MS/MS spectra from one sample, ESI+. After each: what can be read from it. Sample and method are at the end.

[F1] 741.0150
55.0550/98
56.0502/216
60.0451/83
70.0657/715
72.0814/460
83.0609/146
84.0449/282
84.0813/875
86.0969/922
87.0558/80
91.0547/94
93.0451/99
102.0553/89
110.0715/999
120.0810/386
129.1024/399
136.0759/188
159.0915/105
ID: By mass alone: 159.0915 C10H11N2+, 120.0810 C8H10N+, 110.0715 C5H8N3+, 102.0553 C4H8NO2+, 93.0451 C5H5N2+, 91.0547 C7H7+, 87.0558 C3H7N2O+, 86.0969 C5H12N+, 84.0813 C5H10N+, 84.0449 C4H6NO+, 83.0609 C4H7N2+, 72.0814 C4H10N+, 70.0657 C4H8N+, 60.0451 C2H6NO+, 56.0502 C3H6N+, 55.0550 C4H7+. Commonly read as 120.0810 (phenylalanine immonium), 110.0715 (histidine immonium), 86.0969 (leucine or isoleucine immonium), though other structures fit. No confident formula. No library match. RT = 146 s

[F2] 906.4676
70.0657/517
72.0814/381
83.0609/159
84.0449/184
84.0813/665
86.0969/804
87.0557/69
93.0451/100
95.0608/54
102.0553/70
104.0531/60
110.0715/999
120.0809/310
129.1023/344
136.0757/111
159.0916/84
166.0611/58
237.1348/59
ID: Tentative composition C40H64N11O13+. The call may need more than this one scan. RT = 147 s.
Annotated peaks: m/z 70.0657 C4H8N+; m/z 72.0814 C4H10N+; m/z 83.0609 C4H7N2+; m/z 84.0449 C4H6NO+; m/z 84.0813 C5H10N+; m/z 86.0969 C5H12N+; m/z 87.0557 C3H7N2O+; m/z 93.0451 C5H5N2+; m/z 95.0608 C5H7N2+; m/z 102.0553 C4H8NO2+; m/z 110.0715 C5H8N3+; m/z 120.0809 C8H10N+; m/z 129.1023 C6H13N2O+; m/z 136.0757 C8H10NO+; m/z 159.0916 C10H11N2+; m/z 166.0611 C7H8N3O2+

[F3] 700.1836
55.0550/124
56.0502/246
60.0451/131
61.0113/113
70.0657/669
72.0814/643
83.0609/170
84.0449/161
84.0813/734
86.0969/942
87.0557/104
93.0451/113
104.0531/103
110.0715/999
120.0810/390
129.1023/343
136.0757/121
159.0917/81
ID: By mass alone: 159.0917 C10H11N2+, 120.0810 C8H10N+, 110.0715 C5H8N3+, 93.0451 C5H5N2+, 87.0557 C3H7N2O+, 86.0969 C5H12N+, 84.0813 C5H10N+, 84.0449 C4H6NO+, 83.0609 C4H7N2+, 72.0814 C4H10N+, 70.0657 C4H8N+, 60.0451 C2H6NO+, 56.0502 C3H6N+, 55.0550 C4H7+. Commonly read as 120.0810 (phenylalanine immonium), 110.0715 (histidine immonium), 86.0969 (leucine or isoleucine immonium), though other structures fit. No confident formula. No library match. RT = 150 s

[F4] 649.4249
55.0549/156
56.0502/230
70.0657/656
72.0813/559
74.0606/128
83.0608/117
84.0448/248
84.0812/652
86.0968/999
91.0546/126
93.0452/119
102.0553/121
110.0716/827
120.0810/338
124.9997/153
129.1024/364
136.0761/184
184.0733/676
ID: By mass alone: 136.0761 C8H10NO+, 120.0810 C8H10N+, 110.0716 C5H8N3+, 102.0553 C4H8NO2+, 93.0452 C5H5N2+, 91.0546 C7H7+, 86.0968 C5H12N+, 84.0812 C5H10N+, 84.0448 C4H6NO+, 83.0608 C4H7N2+, 74.0606 C3H8NO+, 72.0813 C4H10N+, 70.0657 C4H8N+, 56.0502 C3H6N+, 55.0549 C4H7+. Commonly read as 136.0761 (tyrosine immonium), 120.0810 (phenylalanine immonium), 110.0716 (histidine immonium), though other structures fit. No confident formula. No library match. RT = 169 s

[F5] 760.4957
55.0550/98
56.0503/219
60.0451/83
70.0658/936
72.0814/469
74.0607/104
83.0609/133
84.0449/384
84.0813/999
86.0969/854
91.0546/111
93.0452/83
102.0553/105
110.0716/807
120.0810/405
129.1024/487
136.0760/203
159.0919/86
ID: By mass alone: 159.0919 C10H11N2+, 120.0810 C8H10N+, 110.0716 C5H8N3+, 102.0553 C4H8NO2+, 93.0452 C5H5N2+, 91.0546 C7H7+, 86.0969 C5H12N+, 84.0813 C5H10N+, 84.0449 C4H6NO+, 83.0609 C4H7N2+, 74.0607 C3H8NO+, 72.0814 C4H10N+, 70.0658 C4H8N+, 60.0451 C2H6NO+, 56.0503 C3H6N+, 55.0550 C4H7+. Commonly read as 120.0810 (phenylalanine immonium), 110.0716 (histidine immonium), 86.0969 (leucine or isoleucine immonium), though other structures fit. No confident formula. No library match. RT = 145 s

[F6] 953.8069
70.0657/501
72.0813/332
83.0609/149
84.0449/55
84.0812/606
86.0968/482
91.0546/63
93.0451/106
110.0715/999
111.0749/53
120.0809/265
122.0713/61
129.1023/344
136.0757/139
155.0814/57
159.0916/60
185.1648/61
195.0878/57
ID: By mass alone: 159.0916 C10H11N2+, 122.0713 C6H8N3+, 120.0809 C8H10N+, 110.0715 C5H8N3+, 93.0451 C5H5N2+, 91.0546 C7H7+, 86.0968 C5H12N+, 84.0812 C5H10N+, 84.0449 C4H6NO+, 83.0609 C4H7N2+, 72.0813 C4H10N+, 70.0657 C4H8N+. Commonly read as 120.0809 (phenylalanine immonium), 110.0715 (histidine immonium), 86.0968 (leucine or isoleucine immonium), though other structures fit. No confident formula. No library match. RT = 144 s

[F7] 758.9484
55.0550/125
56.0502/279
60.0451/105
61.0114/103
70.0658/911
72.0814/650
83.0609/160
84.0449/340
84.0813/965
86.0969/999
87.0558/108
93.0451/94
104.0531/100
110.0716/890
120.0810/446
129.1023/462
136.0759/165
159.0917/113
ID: By mass alone: 159.0917 C10H11N2+, 120.0810 C8H10N+, 110.0716 C5H8N3+, 93.0451 C5H5N2+, 87.0558 C3H7N2O+, 86.0969 C5H12N+, 84.0813 C5H10N+, 84.0449 C4H6NO+, 83.0609 C4H7N2+, 72.0814 C4H10N+, 70.0658 C4H8N+, 60.0451 C2H6NO+, 56.0502 C3H6N+, 55.0550 C4H7+. Commonly read as 120.0810 (phenylalanine immonium), 110.0716 (histidine immonium), 84.0813 (lysine or pipecolate immonium), though other structures fit. No confident formula. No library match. RT = 155 s

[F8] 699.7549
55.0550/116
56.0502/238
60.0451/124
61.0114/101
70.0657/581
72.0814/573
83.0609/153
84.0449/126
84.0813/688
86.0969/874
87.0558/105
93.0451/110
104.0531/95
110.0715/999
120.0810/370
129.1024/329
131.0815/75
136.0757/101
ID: By mass alone: 131.0815 C5H11N2O2+, 120.0810 C8H10N+, 110.0715 C5H8N3+, 93.0451 C5H5N2+, 87.0558 C3H7N2O+, 86.0969 C5H12N+, 84.0813 C5H10N+, 84.0449 C4H6NO+, 83.0609 C4H7N2+, 72.0814 C4H10N+, 70.0657 C4H8N+, 60.0451 C2H6NO+, 56.0502 C3H6N+, 55.0550 C4H7+. Commonly read as 120.0810 (phenylalanine immonium), 110.0715 (histidine immonium), 86.0969 (leucine or isoleucine immonium), though other structures fit. No confident formula. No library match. RT = 147 s

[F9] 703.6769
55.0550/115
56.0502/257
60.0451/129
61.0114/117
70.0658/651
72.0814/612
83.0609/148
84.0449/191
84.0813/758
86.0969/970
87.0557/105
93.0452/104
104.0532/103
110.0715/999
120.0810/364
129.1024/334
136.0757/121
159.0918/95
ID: By mass alone: 159.0918 C10H11N2+, 120.0810 C8H10N+, 110.0715 C5H8N3+, 93.0452 C5H5N2+, 87.0557 C3H7N2O+, 86.0969 C5H12N+, 84.0813 C5H10N+, 84.0449 C4H6NO+, 83.0609 C4H7N2+, 72.0814 C4H10N+, 70.0658 C4H8N+, 60.0451 C2H6NO+, 56.0502 C3H6N+, 55.0550 C4H7+. Commonly read as 120.0810 (phenylalanine immonium), 110.0715 (histidine immonium), 86.0969 (leucine or isoleucine immonium), though other structures fit. No confident formula. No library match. RT = 149 s

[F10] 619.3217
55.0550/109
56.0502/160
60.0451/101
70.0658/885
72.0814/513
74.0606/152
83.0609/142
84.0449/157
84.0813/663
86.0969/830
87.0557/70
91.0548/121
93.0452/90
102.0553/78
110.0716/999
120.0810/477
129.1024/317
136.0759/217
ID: By mass alone: 120.0810 C8H10N+, 110.0716 C5H8N3+, 102.0553 C4H8NO2+, 93.0452 C5H5N2+, 91.0548 C7H7+, 87.0557 C3H7N2O+, 86.0969 C5H12N+, 84.0813 C5H10N+, 84.0449 C4H6NO+, 83.0609 C4H7N2+, 74.0606 C3H8NO+, 72.0814 C4H10N+, 70.0658 C4H8N+, 60.0451 C2H6NO+, 56.0502 C3H6N+, 55.0550 C4H7+. Commonly read as 120.0810 (phenylalanine immonium), 110.0716 (histidine immonium), 86.0969 (leucine or isoleucine immonium), though other structures fit. No confident formula. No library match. RT = 145 s

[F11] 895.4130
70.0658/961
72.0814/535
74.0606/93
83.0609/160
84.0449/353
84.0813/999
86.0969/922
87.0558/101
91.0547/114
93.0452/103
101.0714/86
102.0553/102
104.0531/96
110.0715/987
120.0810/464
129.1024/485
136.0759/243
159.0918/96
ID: Tentative composition C38H67N6O14S2+. Another ion of the same compound would help confirm this. RT = 155 s.
Annotated peaks: m/z 70.0658 C4H8N+; m/z 72.0814 C4H10N+; m/z 74.0606 C3H8NO+; m/z 83.0609 C4H7N2+; m/z 84.0449 C4H6NO+; m/z 84.0813 C5H10N+; m/z 86.0969 C5H12N+; m/z 87.0558 C3H7N2O+; m/z 91.0547 C7H7+; m/z 93.0452 C5H5N2+; m/z 101.0714 C4H9N2O+; m/z 102.0553 C4H8NO2+; m/z 104.0531 C4H10NS+; m/z 110.0715 C5H8N3+; m/z 120.0810 C8H10N+; m/z 129.1024 C6H13N2O+; m/z 136.0759 C8H10NO+; m/z 159.0918 C10H11N2+

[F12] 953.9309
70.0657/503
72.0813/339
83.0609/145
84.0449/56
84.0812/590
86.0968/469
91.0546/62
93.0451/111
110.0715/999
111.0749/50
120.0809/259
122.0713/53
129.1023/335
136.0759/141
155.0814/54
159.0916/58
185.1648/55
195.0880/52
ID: By mass alone: 159.0916 C10H11N2+, 122.0713 C6H8N3+, 120.0809 C8H10N+, 110.0715 C5H8N3+, 93.0451 C5H5N2+, 91.0546 C7H7+, 86.0968 C5H12N+, 84.0812 C5H10N+, 84.0449 C4H6NO+, 83.0609 C4H7N2+, 72.0813 C4H10N+, 70.0657 C4H8N+. Commonly read as 120.0809 (phenylalanine immonium), 110.0715 (histidine immonium), 86.0968 (leucine or isoleucine immonium), though other structures fit. No confident formula. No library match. RT = 144 s

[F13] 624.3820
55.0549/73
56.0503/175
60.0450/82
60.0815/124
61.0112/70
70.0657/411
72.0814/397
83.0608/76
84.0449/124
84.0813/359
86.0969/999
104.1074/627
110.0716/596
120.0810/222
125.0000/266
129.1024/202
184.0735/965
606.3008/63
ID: By mass alone: 120.0810 C8H10N+, 110.0716 C5H8N3+, 104.1074 C5H14NO+, 86.0969 C5H12N+, 84.0813 C5H10N+, 84.0449 C4H6NO+, 83.0608 C4H7N2+, 72.0814 C4H10N+, 70.0657 C4H8N+, 60.0815 C3H10N+, 60.0450 C2H6NO+, 56.0503 C3H6N+, 55.0549 C4H7+. Commonly read as 120.0810 (phenylalanine immonium), 110.0716 (histidine immonium), 104.1074 (choline), though other structures fit. No confident formula. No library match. RT = 149 s

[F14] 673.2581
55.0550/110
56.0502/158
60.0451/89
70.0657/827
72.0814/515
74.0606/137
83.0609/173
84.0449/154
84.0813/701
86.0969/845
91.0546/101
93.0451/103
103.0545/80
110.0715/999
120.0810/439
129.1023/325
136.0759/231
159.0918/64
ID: By mass alone: 159.0918 C10H11N2+, 120.0810 C8H10N+, 110.0715 C5H8N3+, 103.0545 C8H7+, 93.0451 C5H5N2+, 91.0546 C7H7+, 86.0969 C5H12N+, 84.0813 C5H10N+, 84.0449 C4H6NO+, 83.0609 C4H7N2+, 74.0606 C3H8NO+, 72.0814 C4H10N+, 70.0657 C4H8N+, 60.0451 C2H6NO+, 56.0502 C3H6N+, 55.0550 C4H7+. Commonly read as 120.0810 (phenylalanine immonium), 110.0715 (histidine immonium), 86.0969 (leucine or isoleucine immonium), though other structures fit. No confident formula. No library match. RT = 145 s

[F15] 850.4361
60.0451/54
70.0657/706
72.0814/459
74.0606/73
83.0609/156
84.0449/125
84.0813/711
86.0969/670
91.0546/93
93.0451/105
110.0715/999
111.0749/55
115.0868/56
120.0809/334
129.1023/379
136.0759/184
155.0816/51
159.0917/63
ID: By mass alone: 159.0917 C10H11N2+, 120.0809 C8H10N+, 115.0868 C5H11N2O+, 110.0715 C5H8N3+, 93.0451 C5H5N2+, 91.0546 C7H7+, 86.0969 C5H12N+, 84.0813 C5H10N+, 84.0449 C4H6NO+, 83.0609 C4H7N2+, 74.0606 C3H8NO+, 72.0814 C4H10N+, 70.0657 C4H8N+, 60.0451 C2H6NO+. Commonly read as 120.0809 (phenylalanine immonium), 110.0715 (histidine immonium), 86.0969 (leucine or isoleucine immonium), though other structures fit. No confident formula. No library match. RT = 146 s

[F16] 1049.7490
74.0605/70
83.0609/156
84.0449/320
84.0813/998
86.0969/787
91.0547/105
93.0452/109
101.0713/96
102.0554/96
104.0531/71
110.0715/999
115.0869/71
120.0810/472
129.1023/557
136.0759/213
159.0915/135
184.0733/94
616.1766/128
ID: By mass alone: 159.0915 C10H11N2+, 120.0810 C8H10N+, 115.0869 C5H11N2O+, 110.0715 C5H8N3+, 102.0554 C4H8NO2+, 101.0713 C4H9N2O+, 93.0452 C5H5N2+, 91.0547 C7H7+, 86.0969 C5H12N+, 84.0813 C5H10N+, 84.0449 C4H6NO+, 83.0609 C4H7N2+, 74.0605 C3H8NO+. Commonly read as 120.0810 (phenylalanine immonium), 110.0715 (histidine immonium), 84.0813 (lysine or pipecolate immonium), though other structures fit. No confident formula. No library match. RT = 162 s

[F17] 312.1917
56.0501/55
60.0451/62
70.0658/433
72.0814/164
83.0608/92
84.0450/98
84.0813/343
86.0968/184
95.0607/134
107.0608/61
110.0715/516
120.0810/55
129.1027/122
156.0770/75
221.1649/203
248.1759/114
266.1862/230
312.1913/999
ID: C15H26N3O4+; most likely C15H25N3O4 as [M+H]+. No structure assigned. A better scan would help confirm this. RT = 120 s.
Chance of each structure for C15H25N3O4 [M+H]+: CCCCCC1OC(O)CC1n1cnc(CC(N)C(=O)O)c1 0.14; none of these 0.86
Annotated peaks: m/z 56.0501 C3H6N+; m/z 60.0451 C2H6NO+; m/z 70.0658 C4H8N+; m/z 72.0814 C4H10N+; m/z 83.0608 C4H7N2+; m/z 84.0450 C4H6NO+; m/z 84.0813 C5H10N+; m/z 86.0968 C5H12N+; m/z 95.0607 C5H7N2+; m/z 107.0608 C6H7N2+; m/z 110.0715 C5H8N3+; m/z 120.0810 C8H10N+ (loss of C7H16N2O4); m/z 129.1027 C6H13N2O+ (loss of C9H13NO3); m/z 156.0770 C6H10N3O2+ (loss of C9H16O2); m/z 221.1649 C13H21N2O+ (loss of C2H5NO3); m/z 248.1759 C14H22N3O+ (loss of CH2O2 + H2O); m/z 266.1862 C14H24N3O2+ (loss of CH2O2); m/z 312.1913 C15H26N3O4+ precursor

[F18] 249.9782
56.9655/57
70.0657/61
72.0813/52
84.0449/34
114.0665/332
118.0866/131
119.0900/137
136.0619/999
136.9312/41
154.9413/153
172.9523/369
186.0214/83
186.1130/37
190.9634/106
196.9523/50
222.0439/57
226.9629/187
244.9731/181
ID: No confident formula. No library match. RT = 41 s

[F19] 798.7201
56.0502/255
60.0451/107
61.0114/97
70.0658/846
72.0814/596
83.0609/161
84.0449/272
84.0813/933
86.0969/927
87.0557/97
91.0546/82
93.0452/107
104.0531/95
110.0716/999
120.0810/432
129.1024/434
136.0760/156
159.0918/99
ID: By mass alone: 159.0918 C10H11N2+, 120.0810 C8H10N+, 110.0716 C5H8N3+, 93.0452 C5H5N2+, 91.0546 C7H7+, 87.0557 C3H7N2O+, 86.0969 C5H12N+, 84.0813 C5H10N+, 84.0449 C4H6NO+, 83.0609 C4H7N2+, 72.0814 C4H10N+, 70.0658 C4H8N+, 60.0451 C2H6NO+, 56.0502 C3H6N+. Commonly read as 120.0810 (phenylalanine immonium), 110.0716 (histidine immonium), 84.0813 (lysine or pipecolate immonium), though other structures fit. No confident formula. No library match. RT = 154 s

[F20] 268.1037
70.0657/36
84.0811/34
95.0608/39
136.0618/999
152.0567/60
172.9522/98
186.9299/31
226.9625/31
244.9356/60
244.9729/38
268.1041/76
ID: C10H14N5O4+; most likely C10H13N5O4 as [M+H]+. No structure assigned. RT = 71 s.
Chance of each structure for C10H13N5O4 [M+H]+: Adenosine, Nc1ncnc2c1ncn2C1OC(CO)C(O)C1O 0.23; 2-(hydroxymethyl)-5-(2-imino-1H-purin-9-yl)oxolane-3,4-diol, N=c1nc2c(c[nH]1)ncn2C1OC(CO)C(O)C1O 0.04; 2-(6-aminopurin-9-yl)-5-methoxyoxolane-3,4-diol, COC1OC(n2cnc3c(N)ncnc32)C(O)C1O 0.03; none of these 0.70
Annotated peaks: m/z 136.0618 C5H6N5+ (loss of C5H8O4); m/z 152.0567 C5H6N5O+ (loss of C5H8O3); m/z 268.1041 C10H14N5O4+ precursor

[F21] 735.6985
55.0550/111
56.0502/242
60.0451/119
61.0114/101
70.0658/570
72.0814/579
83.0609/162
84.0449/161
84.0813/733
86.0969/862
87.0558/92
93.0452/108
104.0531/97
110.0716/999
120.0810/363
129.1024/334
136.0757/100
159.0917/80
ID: By mass alone: 159.0917 C10H11N2+, 120.0810 C8H10N+, 110.0716 C5H8N3+, 93.0452 C5H5N2+, 87.0558 C3H7N2O+, 86.0969 C5H12N+, 84.0813 C5H10N+, 84.0449 C4H6NO+, 83.0609 C4H7N2+, 72.0814 C4H10N+, 70.0658 C4H8N+, 60.0451 C2H6NO+, 56.0502 C3H6N+, 55.0550 C4H7+. Commonly read as 120.0810 (phenylalanine immonium), 110.0716 (histidine immonium), 86.0969 (leucine or isoleucine immonium), though other structures fit. No confident formula. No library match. RT = 149 s

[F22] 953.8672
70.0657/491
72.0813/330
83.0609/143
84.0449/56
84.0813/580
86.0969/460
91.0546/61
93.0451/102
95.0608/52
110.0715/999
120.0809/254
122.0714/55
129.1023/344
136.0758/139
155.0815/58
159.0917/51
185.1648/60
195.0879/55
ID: By mass alone: 159.0917 C10H11N2+, 122.0714 C6H8N3+, 120.0809 C8H10N+, 110.0715 C5H8N3+, 95.0608 C5H7N2+, 93.0451 C5H5N2+, 91.0546 C7H7+, 86.0969 C5H12N+, 84.0813 C5H10N+, 84.0449 C4H6NO+, 83.0609 C4H7N2+, 72.0813 C4H10N+, 70.0657 C4H8N+. Commonly read as 120.0809 (phenylalanine immonium), 110.0715 (histidine immonium), 86.0969 (leucine or isoleucine immonium), though other structures fit. No confident formula. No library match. RT = 144 s

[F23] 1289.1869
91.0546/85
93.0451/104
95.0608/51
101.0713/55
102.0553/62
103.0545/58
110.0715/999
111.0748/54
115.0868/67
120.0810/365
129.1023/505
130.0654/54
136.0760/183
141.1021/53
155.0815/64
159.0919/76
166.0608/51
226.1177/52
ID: By mass alone: 159.0919 C10H11N2+, 130.0654 C9H8N+, 120.0810 C8H10N+, 115.0868 C5H11N2O+, 110.0715 C5H8N3+, 103.0545 C8H7+, 102.0553 C4H8NO2+, 101.0713 C4H9N2O+, 95.0608 C5H7N2+, 93.0451 C5H5N2+, 91.0546 C7H7+. Commonly read as 120.0810 (phenylalanine immonium), 110.0715 (histidine immonium), though other structures fit. No confident formula. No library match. RT = 148 s

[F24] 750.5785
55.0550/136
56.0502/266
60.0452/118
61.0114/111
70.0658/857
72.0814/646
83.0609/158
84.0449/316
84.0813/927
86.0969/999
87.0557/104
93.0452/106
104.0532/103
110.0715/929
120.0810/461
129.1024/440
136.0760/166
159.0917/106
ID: By mass alone: 159.0917 C10H11N2+, 120.0810 C8H10N+, 110.0715 C5H8N3+, 93.0452 C5H5N2+, 87.0557 C3H7N2O+, 86.0969 C5H12N+, 84.0813 C5H10N+, 84.0449 C4H6NO+, 83.0609 C4H7N2+, 72.0814 C4H10N+, 70.0658 C4H8N+, 60.0452 C2H6NO+, 56.0502 C3H6N+, 55.0550 C4H7+. Commonly read as 120.0810 (phenylalanine immonium), 110.0715 (histidine immonium), 84.0813 (lysine or pipecolate immonium), though other structures fit. No confident formula. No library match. RT = 154 s

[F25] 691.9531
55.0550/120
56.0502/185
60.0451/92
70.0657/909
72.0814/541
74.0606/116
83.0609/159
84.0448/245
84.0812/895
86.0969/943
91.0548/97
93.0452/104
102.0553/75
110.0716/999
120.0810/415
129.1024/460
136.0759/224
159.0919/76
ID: By mass alone: 159.0919 C10H11N2+, 120.0810 C8H10N+, 110.0716 C5H8N3+, 102.0553 C4H8NO2+, 93.0452 C5H5N2+, 91.0548 C7H7+, 86.0969 C5H12N+, 84.0812 C5H10N+, 84.0448 C4H6NO+, 83.0609 C4H7N2+, 74.0606 C3H8NO+, 72.0814 C4H10N+, 70.0657 C4H8N+, 60.0451 C2H6NO+, 56.0502 C3H6N+, 55.0550 C4H7+. Commonly read as 120.0810 (phenylalanine immonium), 110.0716 (histidine immonium), 86.0969 (leucine or isoleucine immonium), though other structures fit. No confident formula. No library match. RT = 145 s

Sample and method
Organism: Golden Syrian hamster
Instrument: Q Exactive Plus
Health: infected with Leishmania donovani
Method: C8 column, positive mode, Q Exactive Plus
Material: spleen
Treatment: no antibiotics
Data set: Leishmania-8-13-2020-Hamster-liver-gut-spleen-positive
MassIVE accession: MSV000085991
